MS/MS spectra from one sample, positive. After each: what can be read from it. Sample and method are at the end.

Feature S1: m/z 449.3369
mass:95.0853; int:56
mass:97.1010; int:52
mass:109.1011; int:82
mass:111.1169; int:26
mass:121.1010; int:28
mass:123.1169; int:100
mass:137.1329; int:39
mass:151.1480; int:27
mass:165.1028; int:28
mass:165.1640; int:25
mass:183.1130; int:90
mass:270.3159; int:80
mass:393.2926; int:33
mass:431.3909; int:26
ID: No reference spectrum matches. Formula: undetermined. Fragments with one fitting formula: 165.1640 C12H21+, 151.1480 C11H19+, 137.1329 C10H17+, 123.1169 C9H15+, 121.1010 C9H13+, 111.1169 C8H15+, 109.1011 C8H13+, 97.1010 C7H13+, 95.0853 C7H11+. Observed at 2364 s.

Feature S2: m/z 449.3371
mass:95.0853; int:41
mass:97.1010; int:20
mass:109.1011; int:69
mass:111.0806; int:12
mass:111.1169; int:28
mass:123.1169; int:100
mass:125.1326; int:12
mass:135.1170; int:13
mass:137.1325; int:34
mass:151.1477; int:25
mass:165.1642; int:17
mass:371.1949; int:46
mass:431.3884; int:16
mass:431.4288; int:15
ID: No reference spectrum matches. Formula: undetermined. Fragments with one fitting formula: 165.1642 C12H21+, 151.1477 C11H19+, 137.1325 C10H17+, 135.1170 C10H15+, 125.1326 C9H17+, 123.1169 C9H15+, 111.1169 C8H15+, 111.0806 C7H11O+, 109.1011 C8H13+, 97.1010 C7H13+, 95.0853 C7H11+. Observed at 2200 s.

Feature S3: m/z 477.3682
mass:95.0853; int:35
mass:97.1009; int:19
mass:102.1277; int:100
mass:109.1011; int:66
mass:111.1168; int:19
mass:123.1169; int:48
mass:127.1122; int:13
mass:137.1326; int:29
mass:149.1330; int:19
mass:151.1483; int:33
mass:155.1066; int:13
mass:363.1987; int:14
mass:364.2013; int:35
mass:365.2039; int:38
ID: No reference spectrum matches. Formula: undetermined. Fragments with one fitting formula: 151.1483 C11H19+, 149.1330 C11H17+, 137.1326 C10H17+, 127.1122 C8H15O+, 123.1169 C9H15+, 111.1168 C8H15+, 109.1011 C8H13+, 102.1277 C6H16N+, 97.1009 C7H13+, 95.0853 C7H11+. Observed at 2266 s.

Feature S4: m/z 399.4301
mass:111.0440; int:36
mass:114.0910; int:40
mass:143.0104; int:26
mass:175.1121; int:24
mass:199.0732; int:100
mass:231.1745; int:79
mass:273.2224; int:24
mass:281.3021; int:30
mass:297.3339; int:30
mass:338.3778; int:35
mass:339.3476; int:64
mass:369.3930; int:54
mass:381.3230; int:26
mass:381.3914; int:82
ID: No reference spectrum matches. Formula: undetermined. Observed at 2329 s.

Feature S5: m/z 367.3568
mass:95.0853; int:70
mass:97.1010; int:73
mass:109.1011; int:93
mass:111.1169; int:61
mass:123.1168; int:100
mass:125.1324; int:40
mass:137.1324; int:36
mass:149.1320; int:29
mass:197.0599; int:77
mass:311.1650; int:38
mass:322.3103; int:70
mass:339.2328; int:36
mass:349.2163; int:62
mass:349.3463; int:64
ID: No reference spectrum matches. Formula: undetermined. Fragments with one fitting formula: 149.1320 C11H17+, 137.1324 C10H17+, 125.1324 C9H17+, 123.1168 C9H15+, 111.1169 C8H15+, 109.1011 C8H13+, 97.1010 C7H13+, 95.0853 C7H11+. Observed at 2354 s.

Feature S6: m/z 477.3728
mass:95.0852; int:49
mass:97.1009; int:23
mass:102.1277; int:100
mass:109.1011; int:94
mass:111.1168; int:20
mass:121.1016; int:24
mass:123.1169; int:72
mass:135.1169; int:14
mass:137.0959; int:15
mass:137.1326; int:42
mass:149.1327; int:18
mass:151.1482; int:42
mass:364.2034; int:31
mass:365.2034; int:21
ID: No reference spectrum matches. Formula: undetermined. Fragments with one fitting formula: 151.1482 C11H19+, 149.1327 C11H17+, 137.1326 C10H17+, 135.1169 C10H15+, 123.1169 C9H15+, 121.1016 C9H13+, 111.1168 C8H15+, 109.1011 C8H13+, 102.1277 C6H16N+, 97.1009 C7H13+, 95.0852 C7H11+. Observed at 2195 s.

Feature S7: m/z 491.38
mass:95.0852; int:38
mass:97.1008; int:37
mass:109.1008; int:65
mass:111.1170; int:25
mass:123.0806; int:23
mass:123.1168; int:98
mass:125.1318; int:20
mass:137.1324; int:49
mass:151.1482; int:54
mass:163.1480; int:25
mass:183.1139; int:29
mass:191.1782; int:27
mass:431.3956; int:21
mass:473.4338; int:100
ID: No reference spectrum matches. Formula: undetermined. Fragments with one fitting formula: 163.1480 C12H19+, 151.1482 C11H19+, 137.1324 C10H17+, 125.1318 C9H17+, 123.1168 C9H15+, 123.0806 C8H11O+, 111.1170 C8H15+, 109.1008 C8H13+, 97.1008 C7H13+, 95.0852 C7H11+. Observed at 2335 s.

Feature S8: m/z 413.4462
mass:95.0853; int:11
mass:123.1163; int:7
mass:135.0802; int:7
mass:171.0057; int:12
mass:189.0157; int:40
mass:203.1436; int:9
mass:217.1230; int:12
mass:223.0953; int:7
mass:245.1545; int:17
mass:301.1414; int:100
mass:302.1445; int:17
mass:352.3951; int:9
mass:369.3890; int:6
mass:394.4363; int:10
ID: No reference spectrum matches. Formula: undetermined. Fragments with one fitting formula: 123.1163 C9H15+, 95.0853 C7H11+. Observed at 2342 s.

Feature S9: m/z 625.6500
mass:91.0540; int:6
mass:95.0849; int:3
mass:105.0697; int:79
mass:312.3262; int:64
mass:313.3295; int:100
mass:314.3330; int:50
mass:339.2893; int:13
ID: Possibly a dimer of the ion at 313.3295. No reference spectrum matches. Formula: undetermined. Fragments with one fitting formula: 105.0697 C8H9+, 91.0540 C7H7+. Observed at 2373 s.

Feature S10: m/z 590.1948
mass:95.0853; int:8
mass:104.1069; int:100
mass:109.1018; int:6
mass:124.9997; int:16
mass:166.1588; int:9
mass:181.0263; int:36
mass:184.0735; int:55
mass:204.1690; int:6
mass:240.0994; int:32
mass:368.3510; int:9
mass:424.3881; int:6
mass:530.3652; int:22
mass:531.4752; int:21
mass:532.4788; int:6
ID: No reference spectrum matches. Formula: undetermined. Fragments with one fitting formula: 166.1588 C11H20N+, 109.1018 C8H13+, 104.1069 C5H14NO+, 95.0853 C7H11+. Often a marker: 104.1069 (choline); isomers are possible. Observed at 2349 s.

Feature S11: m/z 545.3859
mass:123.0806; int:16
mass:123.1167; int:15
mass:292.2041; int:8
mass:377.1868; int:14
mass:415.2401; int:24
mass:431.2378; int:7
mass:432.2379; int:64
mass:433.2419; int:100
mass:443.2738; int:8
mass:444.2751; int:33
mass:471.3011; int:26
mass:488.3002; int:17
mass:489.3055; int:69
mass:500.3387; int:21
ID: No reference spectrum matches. Formula: undetermined. Fragments with one fitting formula: 123.1167 C9H15+, 123.0806 C8H11O+. Observed at 2302 s.

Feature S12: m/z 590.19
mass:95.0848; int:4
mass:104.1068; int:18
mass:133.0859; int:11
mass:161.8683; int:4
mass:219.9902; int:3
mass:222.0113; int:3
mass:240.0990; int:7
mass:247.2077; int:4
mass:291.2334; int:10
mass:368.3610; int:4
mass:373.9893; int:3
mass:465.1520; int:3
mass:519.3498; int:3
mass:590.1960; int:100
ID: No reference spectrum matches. Formula: undetermined. Fragments with one fitting formula: 104.1068 C5H14NO+, 95.0848 C7H11+. Often a marker: 104.1068 (choline); isomers are possible. Observed at 2289 s.

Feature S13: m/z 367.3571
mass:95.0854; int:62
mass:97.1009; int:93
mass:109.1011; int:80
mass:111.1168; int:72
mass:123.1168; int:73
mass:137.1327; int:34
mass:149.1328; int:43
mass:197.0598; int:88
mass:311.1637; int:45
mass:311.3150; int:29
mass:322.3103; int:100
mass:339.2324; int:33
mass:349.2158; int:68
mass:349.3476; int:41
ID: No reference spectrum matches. Formula: undetermined. Fragments with one fitting formula: 149.1328 C11H17+, 137.1327 C10H17+, 123.1168 C9H15+, 111.1168 C8H15+, 109.1011 C8H13+, 97.1009 C7H13+, 95.0854 C7H11+. Observed at 2415 s.

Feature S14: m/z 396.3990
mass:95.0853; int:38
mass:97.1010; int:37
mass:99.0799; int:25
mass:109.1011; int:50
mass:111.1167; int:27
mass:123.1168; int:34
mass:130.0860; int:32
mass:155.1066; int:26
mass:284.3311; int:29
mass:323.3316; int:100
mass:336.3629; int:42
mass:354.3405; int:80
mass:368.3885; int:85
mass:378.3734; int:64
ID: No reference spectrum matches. Formula: undetermined. Fragments with one fitting formula: 123.1168 C9H15+, 111.1167 C8H15+, 109.1011 C8H13+, 97.1010 C7H13+, 95.0853 C7H11+. Observed at 2196 s.

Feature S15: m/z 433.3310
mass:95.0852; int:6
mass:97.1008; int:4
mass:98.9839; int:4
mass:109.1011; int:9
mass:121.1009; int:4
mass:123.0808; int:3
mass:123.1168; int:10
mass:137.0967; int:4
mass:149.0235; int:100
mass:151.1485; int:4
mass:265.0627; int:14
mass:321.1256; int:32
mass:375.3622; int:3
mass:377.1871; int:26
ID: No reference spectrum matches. Formula: undetermined. Fragments with one fitting formula: 123.1168 C9H15+, 109.1011 C8H13+, 95.0852 C7H11+. Observed at 2311 s.

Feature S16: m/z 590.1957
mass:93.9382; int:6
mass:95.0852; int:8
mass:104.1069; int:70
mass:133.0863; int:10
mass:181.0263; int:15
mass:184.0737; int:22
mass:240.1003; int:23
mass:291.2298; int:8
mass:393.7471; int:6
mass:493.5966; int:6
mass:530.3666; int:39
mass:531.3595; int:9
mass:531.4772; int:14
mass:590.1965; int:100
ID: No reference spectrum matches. Formula: undetermined. Fragments with one fitting formula: 133.0863 C6H13O3+, 104.1069 C5H14NO+, 95.0852 C7H11+. Often a marker: 104.1069 (choline); isomers are possible. Observed at 2407 s.

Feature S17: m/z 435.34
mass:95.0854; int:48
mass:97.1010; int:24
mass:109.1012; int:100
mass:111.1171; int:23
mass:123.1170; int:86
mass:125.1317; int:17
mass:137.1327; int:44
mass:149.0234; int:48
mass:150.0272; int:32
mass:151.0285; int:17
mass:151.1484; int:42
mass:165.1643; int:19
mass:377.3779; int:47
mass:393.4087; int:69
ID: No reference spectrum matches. Formula: undetermined. Fragments with one fitting formula: 165.1643 C12H21+, 151.1484 C11H19+, 137.1327 C10H17+, 125.1317 C9H17+, 123.1170 C9H15+, 111.1171 C8H15+, 109.1012 C8H13+, 97.1010 C7H13+, 95.0854 C7H11+. Observed at 2397 s.

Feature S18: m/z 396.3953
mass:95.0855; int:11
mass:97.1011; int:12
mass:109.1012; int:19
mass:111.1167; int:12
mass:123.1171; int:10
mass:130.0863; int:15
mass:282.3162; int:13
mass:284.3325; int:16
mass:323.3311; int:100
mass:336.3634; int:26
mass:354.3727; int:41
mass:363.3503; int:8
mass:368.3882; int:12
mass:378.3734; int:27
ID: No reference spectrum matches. Formula: undetermined. Fragments with one fitting formula: 123.1171 C9H15+, 111.1167 C8H15+, 109.1012 C8H13+, 97.1011 C7H13+, 95.0855 C7H11+. Observed at 2263 s.

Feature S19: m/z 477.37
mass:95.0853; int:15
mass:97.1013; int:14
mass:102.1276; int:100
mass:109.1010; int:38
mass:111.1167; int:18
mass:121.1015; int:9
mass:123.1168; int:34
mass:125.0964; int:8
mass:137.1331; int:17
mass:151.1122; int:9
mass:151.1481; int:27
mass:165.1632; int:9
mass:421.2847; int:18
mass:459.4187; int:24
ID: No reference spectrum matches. Formula: undetermined. Fragments with one fitting formula: 165.1632 C12H21+, 151.1481 C11H19+, 151.1122 C10H15O+, 137.1331 C10H17+, 125.0964 C8H13O+, 123.1168 C9H15+, 121.1015 C9H13+, 111.1167 C8H15+, 109.1010 C8H13+, 102.1276 C6H16N+, 97.1013 C7H13+, 95.0853 C7H11+. Observed at 2326 s.

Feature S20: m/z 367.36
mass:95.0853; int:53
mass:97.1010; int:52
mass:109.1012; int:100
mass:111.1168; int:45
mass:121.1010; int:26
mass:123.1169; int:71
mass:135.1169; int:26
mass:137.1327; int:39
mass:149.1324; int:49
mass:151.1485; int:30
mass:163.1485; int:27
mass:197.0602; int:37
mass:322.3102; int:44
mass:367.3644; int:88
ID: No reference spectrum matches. Formula: undetermined. Fragments with one fitting formula: 163.1485 C12H19+, 151.1485 C11H19+, 149.1324 C11H17+, 137.1327 C10H17+, 135.1169 C10H15+, 123.1169 C9H15+, 121.1010 C9H13+, 111.1168 C8H15+, 109.1012 C8H13+, 97.1010 C7H13+, 95.0853 C7H11+. Observed at 2231 s.

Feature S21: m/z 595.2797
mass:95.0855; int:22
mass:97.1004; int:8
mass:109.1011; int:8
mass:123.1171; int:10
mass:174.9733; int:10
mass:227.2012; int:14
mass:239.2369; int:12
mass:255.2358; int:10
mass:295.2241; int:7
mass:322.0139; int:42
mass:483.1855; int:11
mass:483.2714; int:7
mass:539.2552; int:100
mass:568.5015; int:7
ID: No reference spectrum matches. Formula: undetermined. Fragments with one fitting formula: 123.1171 C9H15+, 109.1011 C8H13+, 97.1004 C7H13+, 95.0855 C7H11+. Observed at 2232 s.

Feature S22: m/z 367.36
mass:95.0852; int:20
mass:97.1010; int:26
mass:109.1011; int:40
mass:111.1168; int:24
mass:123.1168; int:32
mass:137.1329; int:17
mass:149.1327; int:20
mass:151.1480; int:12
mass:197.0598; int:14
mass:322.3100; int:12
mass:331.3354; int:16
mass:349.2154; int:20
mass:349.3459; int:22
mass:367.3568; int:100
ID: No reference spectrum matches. Formula: undetermined. Fragments with one fitting formula: 151.1480 C11H19+, 149.1327 C11H17+, 137.1329 C10H17+, 123.1168 C9H15+, 111.1168 C8H15+, 109.1011 C8H13+, 97.1010 C7H13+, 95.0852 C7H11+. Observed at 2294 s.

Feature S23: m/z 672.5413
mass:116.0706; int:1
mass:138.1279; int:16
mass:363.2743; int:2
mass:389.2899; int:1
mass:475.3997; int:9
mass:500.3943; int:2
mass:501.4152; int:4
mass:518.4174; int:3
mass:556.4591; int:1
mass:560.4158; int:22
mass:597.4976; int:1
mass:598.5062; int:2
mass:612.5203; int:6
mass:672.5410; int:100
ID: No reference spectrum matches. Formula: undetermined. Fragments with one fitting formula: 138.1279 C9H16N+, 116.0706 C5H10NO2+. Observed at 2320 s.

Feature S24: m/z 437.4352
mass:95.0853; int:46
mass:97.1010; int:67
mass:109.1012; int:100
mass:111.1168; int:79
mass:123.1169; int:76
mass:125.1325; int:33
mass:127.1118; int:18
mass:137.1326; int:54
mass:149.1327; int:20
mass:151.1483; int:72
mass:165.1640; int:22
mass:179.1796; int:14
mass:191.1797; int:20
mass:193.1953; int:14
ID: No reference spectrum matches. Formula: undetermined. Fragments with one fitting formula: 165.1640 C12H21+, 151.1483 C11H19+, 149.1327 C11H17+, 137.1326 C10H17+, 125.1325 C9H17+, 123.1169 C9H15+, 111.1168 C8H15+, 109.1012 C8H13+, 97.1010 C7H13+, 95.0853 C7H11+. Observed at 2308 s.

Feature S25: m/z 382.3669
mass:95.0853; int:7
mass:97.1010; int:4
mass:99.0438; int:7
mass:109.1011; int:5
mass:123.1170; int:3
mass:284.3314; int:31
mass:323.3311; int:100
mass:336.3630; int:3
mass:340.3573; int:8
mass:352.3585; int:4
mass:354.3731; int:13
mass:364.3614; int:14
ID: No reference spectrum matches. Formula: undetermined. Fragments with one fitting formula: 95.0853 C7H11+. Observed at 2239 s.

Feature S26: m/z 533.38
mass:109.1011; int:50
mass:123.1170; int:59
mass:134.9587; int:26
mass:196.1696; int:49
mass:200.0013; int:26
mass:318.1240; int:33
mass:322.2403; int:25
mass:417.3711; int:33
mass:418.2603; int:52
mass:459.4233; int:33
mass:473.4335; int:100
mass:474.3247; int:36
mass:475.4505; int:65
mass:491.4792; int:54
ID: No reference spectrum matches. Formula: undetermined. Fragments with one fitting formula: 123.1170 C9H15+, 109.1011 C8H13+. Observed at 2214 s.

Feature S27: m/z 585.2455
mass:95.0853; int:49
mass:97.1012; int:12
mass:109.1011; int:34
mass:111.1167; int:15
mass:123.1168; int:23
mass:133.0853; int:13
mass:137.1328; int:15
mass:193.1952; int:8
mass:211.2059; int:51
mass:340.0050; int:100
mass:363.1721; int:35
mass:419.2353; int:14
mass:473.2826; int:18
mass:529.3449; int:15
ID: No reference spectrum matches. Formula: undetermined. Fragments with one fitting formula: 137.1328 C10H17+, 123.1168 C9H15+, 111.1167 C8H15+, 109.1011 C8H13+, 97.1012 C7H13+, 95.0853 C7H11+. Observed at 2192 s.

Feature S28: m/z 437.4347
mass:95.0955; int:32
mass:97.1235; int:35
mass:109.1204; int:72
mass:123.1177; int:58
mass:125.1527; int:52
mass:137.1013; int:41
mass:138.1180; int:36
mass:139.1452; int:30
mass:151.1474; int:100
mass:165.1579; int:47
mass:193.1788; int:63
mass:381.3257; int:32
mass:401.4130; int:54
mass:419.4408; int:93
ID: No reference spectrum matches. Formula: undetermined. Fragments with one fitting formula: 151.1474 C11H19+, 123.1177 C9H15+. Observed at 2372 s.

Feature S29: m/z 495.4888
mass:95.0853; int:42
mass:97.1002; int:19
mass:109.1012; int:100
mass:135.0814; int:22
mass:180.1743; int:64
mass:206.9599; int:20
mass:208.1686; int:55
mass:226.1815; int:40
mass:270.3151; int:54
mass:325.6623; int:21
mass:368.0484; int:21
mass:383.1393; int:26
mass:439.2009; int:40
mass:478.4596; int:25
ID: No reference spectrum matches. Formula: undetermined. Fragments with one fitting formula: 135.0814 C9H11O+, 109.1012 C8H13+, 95.0853 C7H11+. Observed at 2319 s.

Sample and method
Organism: Homo sapiens
Mass spectrometer: LTQ Orbitrap Velos
Treatment: mock infection
Time: 36 h
Material: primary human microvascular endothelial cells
Extract: MPLEx chloroform phase (lipids)
Method: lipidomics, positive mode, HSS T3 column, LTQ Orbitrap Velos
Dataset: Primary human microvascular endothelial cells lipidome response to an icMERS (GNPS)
